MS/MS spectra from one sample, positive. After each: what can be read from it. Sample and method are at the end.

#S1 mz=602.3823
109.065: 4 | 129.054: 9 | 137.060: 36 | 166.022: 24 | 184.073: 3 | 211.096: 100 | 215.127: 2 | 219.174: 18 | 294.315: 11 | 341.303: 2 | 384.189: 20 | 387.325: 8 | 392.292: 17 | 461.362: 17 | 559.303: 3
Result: Likely the lipid PE 26:3 (C31H56NO8P, [M+H]+). Eluted at 1535 s.
Peak assignments: 109.065 = C7H9O+; 129.054 = C6H9O3+; 137.060 = C8H9O2+; 211.096 = C11H15O4+; 219.174 = C15H23O+; 294.315 = C20H40N+; 387.325 = C26H43O2+; 392.292 = C20H43NO4P+; 461.362 = C29H49O4+ (loss of C2H8NO4P)

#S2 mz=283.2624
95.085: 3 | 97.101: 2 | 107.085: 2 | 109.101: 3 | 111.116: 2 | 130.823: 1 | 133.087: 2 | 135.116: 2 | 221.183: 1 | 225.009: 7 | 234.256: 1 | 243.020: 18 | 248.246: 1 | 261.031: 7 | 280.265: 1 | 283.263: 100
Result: Best ion formula, uncertain: C18H35O2+. A better scan would help confirm this. Eluted at 1587 s.

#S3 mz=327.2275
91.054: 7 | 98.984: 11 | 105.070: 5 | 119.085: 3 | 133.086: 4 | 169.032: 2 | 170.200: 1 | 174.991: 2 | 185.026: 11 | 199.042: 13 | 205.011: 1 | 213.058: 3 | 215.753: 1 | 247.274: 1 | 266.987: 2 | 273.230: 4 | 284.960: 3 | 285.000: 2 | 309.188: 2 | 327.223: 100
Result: By mass alone: 119.085 C9H11+, 105.070 C8H9+, 91.054 C7H7+. Often a marker: 91.054 (benzyl or tropylium); isomers are possible. Eluted at 1615 s.

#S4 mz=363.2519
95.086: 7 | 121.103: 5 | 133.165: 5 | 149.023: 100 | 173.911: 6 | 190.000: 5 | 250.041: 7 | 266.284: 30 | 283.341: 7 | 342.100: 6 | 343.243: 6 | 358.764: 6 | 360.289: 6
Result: [M+H]+ of C22H34O4; a weak lead is Diheptyl phthalate, CCCCCCCOC(=O)c1ccccc1C(=O)OCCCCCCC or something close to it. Likely class: Benzene and substituted derivatives. Eluted at 1638 s.
Chance of each structure for C22H34O4 [M+H]+: Diheptyl phthalate, CCCCCCCOC(=O)c1ccccc1C(=O)OCCCCCCC, p=0.09; Diisoheptyl phthalate, CC(C)CCCCOC(=O)c1ccccc1C(=O)OCCCCC(C)C, p=0.06; not listed, p=0.85
Peak assignments: 95.086 = C7H11+; 149.023 = C8H5O3+

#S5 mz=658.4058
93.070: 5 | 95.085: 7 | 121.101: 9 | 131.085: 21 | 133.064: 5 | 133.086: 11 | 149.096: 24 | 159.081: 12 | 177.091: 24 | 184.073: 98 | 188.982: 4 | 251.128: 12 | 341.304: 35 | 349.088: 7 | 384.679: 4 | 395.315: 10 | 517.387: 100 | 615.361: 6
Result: Precursor loses C2H8NO4P to 517.387. By mass alone: 131.085 C10H11+, 121.101 C9H13+, 95.085 C7H11+. Formula candidates: C34H61NO9P+ (score 0.34, explains 97%). Eluted at 1641 s.

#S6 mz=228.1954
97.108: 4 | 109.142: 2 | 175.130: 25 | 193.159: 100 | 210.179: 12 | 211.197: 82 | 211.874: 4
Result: Ion formula C13H26NO2+; adduct and structure open. Some main peaks are unassigned, so the spectrum may be mixed. Eluted at 1659 s.

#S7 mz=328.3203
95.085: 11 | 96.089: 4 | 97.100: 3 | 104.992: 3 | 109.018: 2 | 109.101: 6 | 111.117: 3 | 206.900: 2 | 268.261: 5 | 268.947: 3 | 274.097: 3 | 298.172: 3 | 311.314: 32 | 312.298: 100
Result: Best ion formula, uncertain: C20H42NO2+. Some main peaks are unassigned, so the spectrum may be mixed. Eluted at 1668 s.

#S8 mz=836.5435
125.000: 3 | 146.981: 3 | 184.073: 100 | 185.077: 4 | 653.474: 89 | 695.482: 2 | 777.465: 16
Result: [M+H]+ of C46H78NO10P; a weak lead is CCCc1oc(CCCCCCCCC(=O)OCC(COP(=O)([O-])OCC[N+](C)(C)C)OC(=O)CCCC=CCC=CCC=CCC=CCCCCCO)c(C)c1C or something close to it. Likely class: Glycerophospholipids. Eluted at 1676 s.
Peak assignments: 184.073 = C5H15NO4P+; 777.465 = C43H70O10P+ (loss of C3H9N)

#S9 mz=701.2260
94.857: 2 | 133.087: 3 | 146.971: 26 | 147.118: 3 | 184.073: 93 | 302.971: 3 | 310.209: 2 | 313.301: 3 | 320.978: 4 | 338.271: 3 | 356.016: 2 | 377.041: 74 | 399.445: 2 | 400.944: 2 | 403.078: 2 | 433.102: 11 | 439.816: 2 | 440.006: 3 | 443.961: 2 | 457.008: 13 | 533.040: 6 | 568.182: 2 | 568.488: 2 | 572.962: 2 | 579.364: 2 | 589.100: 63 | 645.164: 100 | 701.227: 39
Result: Precursor loses C4H8 to 645.164. Formula candidates: C34H39FN2O11P+ (score 0.81, explains 96%). Top candidate: [M+H]+ of C34H38FN2O11P. If C34H39FN2O11P+: fragment formulas: 645.164 C30H31FN2O11P+, 589.100 C26H23FN2O11P+, 533.040 C22H15FN2O11P+, 184.073 C5H15NO4P+. Eluted at 1754 s.

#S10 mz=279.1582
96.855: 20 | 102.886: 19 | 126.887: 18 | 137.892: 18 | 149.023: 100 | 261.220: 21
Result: C16H23O4+; most likely C16H22O4 as [M+H]+. No structure assigned. Likely class: Benzene and substituted derivatives. Eluted at 1805 s.
Chance of each structure for C16H22O4 [M+H]+: Octyl hydrogen phthalate, CCCCCCCCOC(=O)c1ccccc1C(=O)O, p=0.19; Dibutyl phthalate, CCCCOC(=O)c1ccccc1C(=O)OCCCC, p=0.05; Diisobutyl phthalate, CC(C)COC(=O)c1ccccc1C(=O)OCC(C)C, p=0.05; not listed, p=0.71
Peak assignments: 149.023 = C8H5O3+ (loss of C8H18O)

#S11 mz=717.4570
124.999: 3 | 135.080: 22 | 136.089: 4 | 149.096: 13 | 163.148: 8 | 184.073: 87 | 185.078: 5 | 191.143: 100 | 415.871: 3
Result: By mass alone: 163.148 C12H19+, 149.096 C10H13O+, 135.080 C9H11O+. Formula candidates: C40H66N2O7P+ (score 0.13, explains 96%). Eluted at 1809 s.

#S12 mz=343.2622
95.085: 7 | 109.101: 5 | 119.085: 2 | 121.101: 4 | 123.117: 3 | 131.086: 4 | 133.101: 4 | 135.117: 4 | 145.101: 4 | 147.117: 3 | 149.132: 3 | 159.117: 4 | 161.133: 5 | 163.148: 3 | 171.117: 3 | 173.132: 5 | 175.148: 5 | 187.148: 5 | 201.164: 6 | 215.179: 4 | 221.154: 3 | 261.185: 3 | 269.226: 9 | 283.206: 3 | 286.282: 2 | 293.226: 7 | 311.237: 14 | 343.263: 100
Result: Tentatively the lipid FA 22:6 methyl ester (C23H34O2, [M+H]+). Eluted at 1835 s.
Peak assignments: 95.085 = C7H11+; 109.101 = C8H13+; 119.085 = C9H11+; 121.101 = C9H13+; 123.117 = C9H15+; 131.086 = C10H11+; 133.101 = C10H13+; 135.117 = C10H15+; 145.101 = C11H13+ (loss of C12H22O2); 147.117 = C11H15+ (loss of C12H20O2); 149.132 = C11H17+ (loss of C12H18O2); 159.117 = C12H15+ (loss of C11H20O2); 161.133 = C12H17+ (loss of C11H18O2); 163.148 = C12H19+ (loss of C11H16O2); 171.117 = C13H15+ (loss of C10H20O2); 173.132 = C13H17+ (loss of C10H18O2); 175.148 = C13H19+ (loss of C10H16O2); 187.148 = C14H19+ (loss of C9H16O2); 201.164 = C15H21+ (loss of C8H14O2); 215.179 = C16H23+ (loss of C7H12O2); 221.154 = C14H21O2+ (loss of C9H14); 261.185 = C17H25O2+ (loss of C6H10); 269.226 = C20H29+ (loss of C3H6O2); 283.206 = C20H27O+ (loss of C3H8O); 293.226 = C22H29+ (loss of CH6O2); 311.237 = C22H31O+ (loss of CH4O); 343.263 = C23H35O2+ precursor

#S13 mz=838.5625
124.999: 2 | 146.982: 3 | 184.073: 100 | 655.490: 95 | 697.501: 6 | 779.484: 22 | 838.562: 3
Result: Best ion formula, uncertain: C46H81NO10P+. Eluted at 1845 s.
Peak assignments: 184.073 = C5H15NO4P+; 779.484 = C43H72O10P+ (loss of C3H9N); 838.562 = C46H81NO10P+ precursor

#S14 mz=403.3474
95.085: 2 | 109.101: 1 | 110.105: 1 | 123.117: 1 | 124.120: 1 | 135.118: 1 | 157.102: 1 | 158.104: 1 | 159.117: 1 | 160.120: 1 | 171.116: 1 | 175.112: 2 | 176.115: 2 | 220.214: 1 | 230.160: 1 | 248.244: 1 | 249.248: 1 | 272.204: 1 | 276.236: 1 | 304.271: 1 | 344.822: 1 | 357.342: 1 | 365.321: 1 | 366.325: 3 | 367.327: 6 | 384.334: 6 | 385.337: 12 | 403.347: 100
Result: Precursor loses H2O to 385.337, 2 H2O to 367.327. By mass alone: 159.117 C12H15+, 157.102 C12H13+, 109.101 C8H13+, 95.085 C7H11+. Eluted at 1862 s.

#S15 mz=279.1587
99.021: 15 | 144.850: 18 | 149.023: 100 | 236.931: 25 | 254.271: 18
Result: C16H23O4+; most likely C16H22O4 as [M+H]+. No structure assigned. Likely class: Benzene and substituted derivatives. Eluted at 1867 s.
Chance of each structure for C16H22O4 [M+H]+: Octyl hydrogen phthalate, CCCCCCCCOC(=O)c1ccccc1C(=O)O, p=0.26; Dibutyl phthalate, CCCCOC(=O)c1ccccc1C(=O)OCCCC, p=0.04; Diisobutyl phthalate, CC(C)COC(=O)c1ccccc1C(=O)OCC(C)C, p=0.04; not listed, p=0.66
Peak assignments: 149.023 = C8H5O3+ (loss of C8H18O)

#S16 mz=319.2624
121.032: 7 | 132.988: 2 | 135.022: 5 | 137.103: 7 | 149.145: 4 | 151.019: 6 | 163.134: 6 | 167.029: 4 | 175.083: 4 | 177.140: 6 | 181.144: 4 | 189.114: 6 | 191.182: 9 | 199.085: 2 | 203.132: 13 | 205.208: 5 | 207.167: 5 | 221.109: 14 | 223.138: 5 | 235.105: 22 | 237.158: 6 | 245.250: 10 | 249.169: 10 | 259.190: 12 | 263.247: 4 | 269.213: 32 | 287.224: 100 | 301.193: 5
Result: Ion formula C21H35O2+; adduct and structure open. A better scan would help confirm this. Some main peaks are unassigned, so the spectrum may be mixed. Eluted at 1916 s.

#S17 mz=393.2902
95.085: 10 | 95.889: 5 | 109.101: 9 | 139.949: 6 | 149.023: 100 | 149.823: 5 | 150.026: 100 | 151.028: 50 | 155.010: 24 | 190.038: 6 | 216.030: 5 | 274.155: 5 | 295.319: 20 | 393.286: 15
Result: By mass alone: 109.101 C8H13+, 95.085 C7H11+. Eluted at 1925 s.

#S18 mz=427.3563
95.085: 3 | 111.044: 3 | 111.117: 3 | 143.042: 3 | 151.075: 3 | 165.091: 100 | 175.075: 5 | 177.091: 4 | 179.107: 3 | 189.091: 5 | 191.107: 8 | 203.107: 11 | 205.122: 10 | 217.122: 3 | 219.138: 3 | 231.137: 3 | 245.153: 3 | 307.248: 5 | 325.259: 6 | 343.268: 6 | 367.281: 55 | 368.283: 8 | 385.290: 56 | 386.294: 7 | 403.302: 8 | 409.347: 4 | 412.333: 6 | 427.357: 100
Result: Best ion formula, uncertain: C29H47O2+. A better scan would help confirm this. Eluted at 1926 s.
Chance of each structure for C29H46O2 [M+H]+: CC(C)=CCCC(C)=CCCC(C)CCCC1(C)CCc2c(C)c(O)c(C)c(C)c2O1, p=0.30; not listed, p=0.70
Peak assignments: 165.091 = C10H13O2+; 175.075 = C11H11O2+; 189.091 = C12H13O2+; 191.107 = C12H15O2+; 203.107 = C13H15O2+; 205.122 = C13H17O2+; 409.347 = C29H45O+ (loss of H2O); 427.357 = C29H47O2+ precursor

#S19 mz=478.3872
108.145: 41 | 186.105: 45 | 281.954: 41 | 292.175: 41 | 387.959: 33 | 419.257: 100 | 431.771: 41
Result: Best ion formula, uncertain: C29H52NO4+. Eluted at 1941 s.

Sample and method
Sample origin: Papio anubis
Acquired on: LTQ Orbitrap Velos (Thermo Scientific)
Sample metadata: material: fetal cardiac tissue
Project: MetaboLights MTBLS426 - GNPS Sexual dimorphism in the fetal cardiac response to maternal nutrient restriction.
Keywords: Papio anubis
Repository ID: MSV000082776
